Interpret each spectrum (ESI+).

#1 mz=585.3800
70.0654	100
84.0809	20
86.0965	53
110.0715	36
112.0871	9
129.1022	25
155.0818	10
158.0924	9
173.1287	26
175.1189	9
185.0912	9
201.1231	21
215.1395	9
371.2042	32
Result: Ion formula probably C27H50N7O7+. What was isolated is the M+1 isotope of that ion. Eluted at 45 s.

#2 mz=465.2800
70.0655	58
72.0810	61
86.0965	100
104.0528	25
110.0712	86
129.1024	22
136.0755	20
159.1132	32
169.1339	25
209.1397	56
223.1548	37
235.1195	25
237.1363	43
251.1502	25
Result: Small ions: 169.1339 C9H17N2O+, 159.1132 C7H15N2O2+, 136.0755 C8H10NO+, 110.0712 C5H8N3+, 86.0965 C5H12N+, 72.0810 C4H10N+, 70.0655 C4H8N+. Often a marker: 136.0755 (tyrosine immonium), 110.0712 (histidine immonium), 86.0965 (leucine or isoleucine immonium); isomers are possible. Eluted at 74 s.

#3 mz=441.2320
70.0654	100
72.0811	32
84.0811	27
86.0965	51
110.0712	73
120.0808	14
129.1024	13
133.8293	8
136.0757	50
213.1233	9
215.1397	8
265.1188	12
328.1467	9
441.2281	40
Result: Ion formula probably C18H34N4NaO7+. Eluted at 85 s.
Fragment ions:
  441.2281 C18H34N4NaO7+ precursor
  328.1467 C12H23N3NaO6+
  213.1233 C10H17N2O3+
  136.0757 C8H10NO+
  120.0808 C8H10N+
  110.0712 C5H8N3+
  86.0965 C5H12N+
  84.0811 C5H10N+
  72.0811 C4H10N+
  70.0654 C4H8N+

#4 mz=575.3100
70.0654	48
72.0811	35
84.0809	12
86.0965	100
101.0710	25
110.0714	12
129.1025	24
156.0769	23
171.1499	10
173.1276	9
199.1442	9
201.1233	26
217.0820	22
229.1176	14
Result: Small ions: 171.1499 C9H19N2O+, 156.0769 C6H10N3O2+, 110.0714 C5H8N3+, 101.0710 C4H9N2O+, 86.0965 C5H12N+, 84.0809 C5H10N+, 72.0811 C4H10N+, 70.0654 C4H8N+. Often a marker: 86.0965 (leucine or isoleucine immonium), 70.0654 (proline immonium); isomers are possible. Eluted at 108 s.

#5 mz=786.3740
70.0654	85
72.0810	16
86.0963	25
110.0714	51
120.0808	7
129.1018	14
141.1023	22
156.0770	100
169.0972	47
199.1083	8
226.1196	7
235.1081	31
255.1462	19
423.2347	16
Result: Small ions: 169.0972 C8H13N2O2+, 141.1023 C7H13N2O+, 120.0808 C8H10N+, 110.0714 C5H8N3+, 86.0963 C5H12N+, 72.0810 C4H10N+, 70.0654 C4H8N+. Often a marker: 110.0714 (histidine immonium), 86.0963 (leucine or isoleucine immonium), 70.0654 (proline immonium); isomers are possible. Eluted at 143 s.

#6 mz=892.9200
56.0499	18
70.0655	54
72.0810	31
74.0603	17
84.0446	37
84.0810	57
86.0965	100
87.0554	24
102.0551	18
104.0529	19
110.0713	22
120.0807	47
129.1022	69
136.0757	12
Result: Small ions: 136.0757 C8H10NO+, 120.0807 C8H10N+, 110.0713 C5H8N3+, 102.0551 C4H8NO2+, 87.0554 C3H7N2O+, 86.0965 C5H12N+, 84.0810 C5H10N+, 84.0446 C4H6NO+, 74.0603 C3H8NO+, 72.0810 C4H10N+, 70.0655 C4H8N+, 56.0499 C3H6N+. Often a marker: 120.0807 (phenylalanine immonium), 110.0713 (histidine immonium), 86.0965 (leucine or isoleucine immonium); isomers are possible. Eluted at 262 s.

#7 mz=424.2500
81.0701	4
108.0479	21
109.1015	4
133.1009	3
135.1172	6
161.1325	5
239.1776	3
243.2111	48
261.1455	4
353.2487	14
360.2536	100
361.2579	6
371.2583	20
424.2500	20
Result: C23H38NO4S+; most likely C23H37NO4S as [M+H]+. No structure assigned. Eluted at 269 s.
Fragment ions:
  424.2500 C23H38NO4S+ precursor
  360.2536 C22H34NO3+ loss of CH4OS
  243.2111 C18H27+
  161.1325 C12H17+
  135.1172 C10H15+
  109.1015 C8H13+
  108.0479 C3H10NOS+

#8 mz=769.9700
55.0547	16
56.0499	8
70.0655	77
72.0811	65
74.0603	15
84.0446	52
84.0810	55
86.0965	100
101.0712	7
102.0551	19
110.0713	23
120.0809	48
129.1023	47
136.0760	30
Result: Small ions: 136.0760 C8H10NO+, 120.0809 C8H10N+, 110.0713 C5H8N3+, 102.0551 C4H8NO2+, 101.0712 C4H9N2O+, 86.0965 C5H12N+, 84.0810 C5H10N+, 84.0446 C4H6NO+, 74.0603 C3H8NO+, 72.0811 C4H10N+, 70.0655 C4H8N+, 56.0499 C3H6N+, 55.0547 C4H7+. Often a marker: 136.0760 (tyrosine immonium), 120.0809 (phenylalanine immonium), 110.0713 (histidine immonium); isomers are possible. Eluted at 286 s.

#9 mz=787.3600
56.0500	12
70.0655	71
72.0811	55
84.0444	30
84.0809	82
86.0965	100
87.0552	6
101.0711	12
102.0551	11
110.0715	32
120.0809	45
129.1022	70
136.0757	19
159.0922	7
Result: Small ions: 159.0922 C10H11N2+, 136.0757 C8H10NO+, 120.0809 C8H10N+, 110.0715 C5H8N3+, 102.0551 C4H8NO2+, 101.0711 C4H9N2O+, 87.0552 C3H7N2O+, 86.0965 C5H12N+, 84.0809 C5H10N+, 84.0444 C4H6NO+, 72.0811 C4H10N+, 70.0655 C4H8N+, 56.0500 C3H6N+. Often a marker: 136.0757 (tyrosine immonium), 120.0809 (phenylalanine immonium), 110.0715 (histidine immonium); isomers are possible. Eluted at 289 s.

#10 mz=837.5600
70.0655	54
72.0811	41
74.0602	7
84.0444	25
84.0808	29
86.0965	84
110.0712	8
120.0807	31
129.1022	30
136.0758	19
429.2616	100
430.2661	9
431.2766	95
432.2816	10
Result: Small ions: 136.0758 C8H10NO+, 120.0807 C8H10N+, 110.0712 C5H8N3+, 86.0965 C5H12N+, 84.0808 C5H10N+, 84.0444 C4H6NO+, 74.0602 C3H8NO+, 72.0811 C4H10N+, 70.0655 C4H8N+. Often a marker: 136.0758 (tyrosine immonium), 120.0807 (phenylalanine immonium), 86.0965 (leucine or isoleucine immonium); isomers are possible. Eluted at 318 s.

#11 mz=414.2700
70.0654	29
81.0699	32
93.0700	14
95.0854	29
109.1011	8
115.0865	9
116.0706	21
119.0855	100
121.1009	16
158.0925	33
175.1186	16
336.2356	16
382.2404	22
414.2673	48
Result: Small ions: 158.0925 C6H12N3O2+, 121.1009 C9H13+, 119.0855 C9H11+, 116.0706 C5H10NO2+, 115.0865 C5H11N2O+, 109.1011 C8H13+, 95.0854 C7H11+, 93.0700 C7H9+, 81.0699 C6H9+, 70.0654 C4H8N+. Often a marker: 70.0654 (proline immonium); isomers are possible. Candidate ion formulas, none certain: C19H36N5O5+ (score 0.15, explains 91%). Eluted at 358 s.

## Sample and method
Sample origin: Mus musculus
Mass spectrometer: Q Exactive
Preparation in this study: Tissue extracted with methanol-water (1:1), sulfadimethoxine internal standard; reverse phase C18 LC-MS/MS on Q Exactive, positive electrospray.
Material: jejunum
Extract: methanol-water (1:1)
Method: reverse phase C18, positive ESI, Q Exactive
Dataset: ABX 3D Mouse Plates 1-16
Repository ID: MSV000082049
